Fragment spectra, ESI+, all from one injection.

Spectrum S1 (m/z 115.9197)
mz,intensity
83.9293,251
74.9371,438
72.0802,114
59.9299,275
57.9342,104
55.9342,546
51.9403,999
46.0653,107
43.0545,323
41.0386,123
Formula: undetermined. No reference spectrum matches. RT 17.3 min.

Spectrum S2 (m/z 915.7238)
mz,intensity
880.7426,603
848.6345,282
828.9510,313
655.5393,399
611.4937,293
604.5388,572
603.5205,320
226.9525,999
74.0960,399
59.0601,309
Small ions: 74.0960 C4H12N+, 59.0601 C2H7N2+. Formula: undetermined. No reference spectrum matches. RT 17.3 min.

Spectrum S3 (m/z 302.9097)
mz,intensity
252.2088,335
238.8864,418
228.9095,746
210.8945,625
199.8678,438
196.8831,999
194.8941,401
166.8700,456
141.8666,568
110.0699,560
Mass differences fit C2H2O3 to 228.9095. Formula: undetermined. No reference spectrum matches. RT 17.5 min.

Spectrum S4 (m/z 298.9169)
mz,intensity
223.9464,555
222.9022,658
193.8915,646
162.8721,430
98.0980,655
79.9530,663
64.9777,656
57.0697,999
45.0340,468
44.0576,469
Small ions: 57.0697 C4H9+, 45.0340 C2H5O+. Formula: undetermined. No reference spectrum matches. RT 17.5 min.

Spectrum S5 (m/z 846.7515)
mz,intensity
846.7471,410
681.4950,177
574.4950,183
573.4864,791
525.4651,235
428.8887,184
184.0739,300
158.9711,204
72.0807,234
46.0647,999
Best ion formula, uncertain: C53H100NO6+. Class: Glycerolipids. RT 17.5 min.
Peaks:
m/z 184.0739 C9H12O4+•
m/z 573.4864 C37H65O4+
m/z 574.4950 C37H66O4+•
m/z 846.7471 C53H100NO6+ precursor

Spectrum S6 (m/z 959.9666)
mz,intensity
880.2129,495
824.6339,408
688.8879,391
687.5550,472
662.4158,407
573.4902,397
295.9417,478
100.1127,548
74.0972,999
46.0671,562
Small ions: 100.1127 C6H14N+, 74.0972 C4H12N+. Formula: undetermined. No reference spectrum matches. RT 17.6 min.

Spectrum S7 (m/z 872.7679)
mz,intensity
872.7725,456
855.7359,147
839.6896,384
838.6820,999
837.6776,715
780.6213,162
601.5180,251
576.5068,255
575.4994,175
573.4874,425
Best ion formula, uncertain: C55H102NO6+. RT 17.7 min.

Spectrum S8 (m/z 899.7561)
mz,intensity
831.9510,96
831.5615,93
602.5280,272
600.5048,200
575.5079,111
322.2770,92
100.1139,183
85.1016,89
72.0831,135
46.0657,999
Small ions: 85.1016 C6H13+, 46.0657 C2H8N+. Formula: undetermined. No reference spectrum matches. RT 17.8 min.

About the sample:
Source: Homo sapiens
Acquired on: 6545 Q-TOF LC/MS
Sample: dose: 5 uL injection; method: reversed-phase LC
Project: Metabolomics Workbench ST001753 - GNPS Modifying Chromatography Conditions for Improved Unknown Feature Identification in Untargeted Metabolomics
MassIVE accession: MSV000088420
